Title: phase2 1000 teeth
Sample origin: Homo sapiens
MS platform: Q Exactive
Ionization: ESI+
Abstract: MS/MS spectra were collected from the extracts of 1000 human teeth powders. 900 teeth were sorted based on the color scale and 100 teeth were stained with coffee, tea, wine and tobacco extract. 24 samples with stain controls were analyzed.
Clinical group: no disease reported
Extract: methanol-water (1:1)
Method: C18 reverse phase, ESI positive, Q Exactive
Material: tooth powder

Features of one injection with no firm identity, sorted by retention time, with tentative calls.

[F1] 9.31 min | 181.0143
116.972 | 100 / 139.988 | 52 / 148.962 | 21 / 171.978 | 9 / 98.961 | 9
Likely inorganic or metal-containing ion.

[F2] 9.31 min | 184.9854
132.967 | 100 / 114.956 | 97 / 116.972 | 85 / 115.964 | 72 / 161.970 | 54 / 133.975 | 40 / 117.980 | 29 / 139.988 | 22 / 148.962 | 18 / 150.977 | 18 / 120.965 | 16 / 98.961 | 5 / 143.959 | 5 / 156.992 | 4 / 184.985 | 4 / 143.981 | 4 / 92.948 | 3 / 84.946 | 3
Likely inorganic or metal-containing ion.

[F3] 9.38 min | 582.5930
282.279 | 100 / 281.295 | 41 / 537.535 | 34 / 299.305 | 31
[M+NH4]+ of C36H72N2O2; a weak lead is N-[2-(hexadecanoylamino)ethyl]octadecanamide, CCCCCCCCCCCCCCCCCC(=O)NCCNC(=O)CCCCCCCCCCCCCCC or something close to it.
Peak assignments: 281.295 C18H37N2+ | 282.279 C18H36NO+ | 299.305 C18H39N2O+ | 537.535 C34H69N2O2+ (loss of C2H7N)
Ranked candidates for C36H72N2O2 [M+NH4]+: 65% N-[2-(hexadecanoylamino)ethyl]octadecanamide, CCCCCCCCCCCCCCCCCC(=O)NCCNC(=O)CCCCCCCCCCCCCCC | 35% not listed

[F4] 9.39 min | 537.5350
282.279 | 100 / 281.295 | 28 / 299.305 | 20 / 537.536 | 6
Likely N-[2-(hexadecanoylamino)ethyl]hexadecanamide, CCCCCCCCCCCCCCCC(=O)NCCNC(=O)CCCCCCCCCCCCCCC or a close isomer (C34H68N2O2, [M+H]+). Class: Fatty Acyls.
Peak assignments: 281.295 C18H37N2+ | 282.279 C18H36NO+ | 299.305 C18H39N2O+ | 537.536 C34H69N2O2+ (precursor)
Ranked candidates for C34H68N2O2 [M+H]+: 73% N-[2-(hexadecanoylamino)ethyl]hexadecanamide, CCCCCCCCCCCCCCCC(=O)NCCNC(=O)CCCCCCCCCCCCCCC | 4% 2-hexyl-N-[2-(2-hexyldecanoylamino)ethyl]decanamide, CCCCCCCCC(CCCCCC)C(=O)NCCNC(=O)C(CCCCCC)CCCCCCCC | 23% not listed

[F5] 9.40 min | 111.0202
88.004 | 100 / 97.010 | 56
Best ion formula, uncertain: C2H8O3P+. A better scan would help confirm this. Some main peaks are unassigned, so the spectrum may be mixed.

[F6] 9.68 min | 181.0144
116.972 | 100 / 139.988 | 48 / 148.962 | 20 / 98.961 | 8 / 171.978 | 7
Likely inorganic or metal-containing ion.

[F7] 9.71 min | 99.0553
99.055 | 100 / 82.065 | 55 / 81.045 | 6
Ion C4H7N2O+, likely [M+H]+ of C4H6N2O; structure open.

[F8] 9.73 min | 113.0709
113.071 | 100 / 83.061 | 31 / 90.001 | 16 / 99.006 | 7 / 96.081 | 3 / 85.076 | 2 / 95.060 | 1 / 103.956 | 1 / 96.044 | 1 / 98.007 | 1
Ion C5H9N2O+, likely [M+H]+ of C5H8N2O; structure open.
Peak assignments: 83.061 C4H7N2+ (loss of CH2O) | 85.076 C4H9N2+ (loss of CO) | 95.060 C5H7N2+ (loss of H2O) | 113.071 C5H9N2O+ (precursor)

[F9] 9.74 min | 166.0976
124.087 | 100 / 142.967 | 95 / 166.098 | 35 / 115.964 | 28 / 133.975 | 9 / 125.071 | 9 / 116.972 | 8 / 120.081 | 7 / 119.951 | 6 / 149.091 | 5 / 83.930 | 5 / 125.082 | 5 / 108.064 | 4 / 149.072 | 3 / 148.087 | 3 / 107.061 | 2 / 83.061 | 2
Best ion formula, uncertain: C8H12N3O+.

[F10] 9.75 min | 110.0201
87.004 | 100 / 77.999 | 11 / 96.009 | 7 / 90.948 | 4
Probably not a sample metabolite as such: magnesium adduct ion, MgC2H4N3O+. A better scan would help confirm this.

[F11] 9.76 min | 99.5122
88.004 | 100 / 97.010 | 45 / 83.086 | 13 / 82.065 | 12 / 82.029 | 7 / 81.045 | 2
No formula scored well. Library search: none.

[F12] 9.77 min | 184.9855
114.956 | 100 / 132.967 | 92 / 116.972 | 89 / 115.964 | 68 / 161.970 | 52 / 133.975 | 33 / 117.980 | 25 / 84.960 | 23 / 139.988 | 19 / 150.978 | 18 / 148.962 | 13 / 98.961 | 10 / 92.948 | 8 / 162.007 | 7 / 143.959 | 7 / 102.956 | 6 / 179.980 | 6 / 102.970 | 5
Likely inorganic or metal-containing ion.

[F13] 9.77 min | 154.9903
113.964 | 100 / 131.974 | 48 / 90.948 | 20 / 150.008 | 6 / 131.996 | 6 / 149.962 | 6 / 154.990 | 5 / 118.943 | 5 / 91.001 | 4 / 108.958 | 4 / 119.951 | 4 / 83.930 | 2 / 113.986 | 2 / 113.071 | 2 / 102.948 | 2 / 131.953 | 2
Likely inorganic or metal-containing ion.

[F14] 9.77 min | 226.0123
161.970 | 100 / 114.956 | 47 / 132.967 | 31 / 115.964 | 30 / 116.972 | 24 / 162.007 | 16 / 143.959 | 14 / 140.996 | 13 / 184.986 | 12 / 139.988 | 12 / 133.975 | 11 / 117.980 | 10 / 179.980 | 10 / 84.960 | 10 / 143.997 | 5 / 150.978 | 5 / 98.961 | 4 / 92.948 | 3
Likely inorganic or metal-containing ion.

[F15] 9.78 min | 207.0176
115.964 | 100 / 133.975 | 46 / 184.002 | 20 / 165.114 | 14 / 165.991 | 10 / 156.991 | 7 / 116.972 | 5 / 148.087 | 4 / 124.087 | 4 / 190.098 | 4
Likely inorganic or metal-containing ion. A better scan would help confirm this.

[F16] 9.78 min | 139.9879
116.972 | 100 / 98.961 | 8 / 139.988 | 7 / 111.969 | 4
Likely inorganic or metal-containing ion. A better scan would help confirm this.

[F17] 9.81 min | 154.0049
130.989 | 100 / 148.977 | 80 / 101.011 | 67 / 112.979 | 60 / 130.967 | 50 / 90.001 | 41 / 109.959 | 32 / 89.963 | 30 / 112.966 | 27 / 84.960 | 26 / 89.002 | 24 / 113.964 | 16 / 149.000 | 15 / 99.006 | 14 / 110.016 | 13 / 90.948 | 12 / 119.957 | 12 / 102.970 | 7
Likely inorganic or metal-containing ion. A better scan would help confirm this.

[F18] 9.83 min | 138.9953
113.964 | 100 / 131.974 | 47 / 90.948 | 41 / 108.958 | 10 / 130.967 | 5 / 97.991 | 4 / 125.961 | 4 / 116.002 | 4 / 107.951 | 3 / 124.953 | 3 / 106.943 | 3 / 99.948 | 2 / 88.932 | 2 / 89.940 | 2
Likely inorganic or metal-containing ion.

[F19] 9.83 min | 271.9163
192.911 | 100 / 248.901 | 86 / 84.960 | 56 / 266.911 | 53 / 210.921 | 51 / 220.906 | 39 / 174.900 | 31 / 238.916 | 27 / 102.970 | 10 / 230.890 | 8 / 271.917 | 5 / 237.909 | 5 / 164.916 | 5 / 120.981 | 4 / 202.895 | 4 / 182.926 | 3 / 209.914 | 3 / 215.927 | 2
Likely inorganic or metal-containing ion.

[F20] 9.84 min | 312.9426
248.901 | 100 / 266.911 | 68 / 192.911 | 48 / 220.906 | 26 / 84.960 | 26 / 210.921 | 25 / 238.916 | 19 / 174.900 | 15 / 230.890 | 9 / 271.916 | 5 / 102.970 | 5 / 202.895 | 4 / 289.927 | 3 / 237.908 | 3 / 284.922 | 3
Likely inorganic or metal-containing ion.

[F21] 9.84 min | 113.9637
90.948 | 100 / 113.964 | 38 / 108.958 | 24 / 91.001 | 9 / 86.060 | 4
Likely inorganic or metal-containing ion.

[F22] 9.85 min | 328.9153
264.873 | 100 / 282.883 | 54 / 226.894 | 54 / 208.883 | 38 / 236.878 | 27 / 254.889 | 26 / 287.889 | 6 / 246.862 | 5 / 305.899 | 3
Likely inorganic or metal-containing ion.

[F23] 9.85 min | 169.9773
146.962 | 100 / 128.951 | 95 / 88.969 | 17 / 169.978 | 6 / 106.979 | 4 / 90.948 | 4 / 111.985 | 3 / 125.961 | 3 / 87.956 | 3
Likely inorganic or metal-containing ion.

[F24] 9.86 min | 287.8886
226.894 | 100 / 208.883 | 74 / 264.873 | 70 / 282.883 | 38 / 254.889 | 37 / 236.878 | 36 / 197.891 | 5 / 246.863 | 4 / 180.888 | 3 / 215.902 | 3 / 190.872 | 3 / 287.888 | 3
Likely inorganic or metal-containing ion.

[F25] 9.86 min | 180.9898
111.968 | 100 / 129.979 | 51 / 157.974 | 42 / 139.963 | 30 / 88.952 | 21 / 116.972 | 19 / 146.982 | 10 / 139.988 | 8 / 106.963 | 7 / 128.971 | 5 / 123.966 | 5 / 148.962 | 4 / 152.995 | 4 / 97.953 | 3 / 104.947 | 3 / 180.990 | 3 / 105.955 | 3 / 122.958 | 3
Likely inorganic or metal-containing ion.
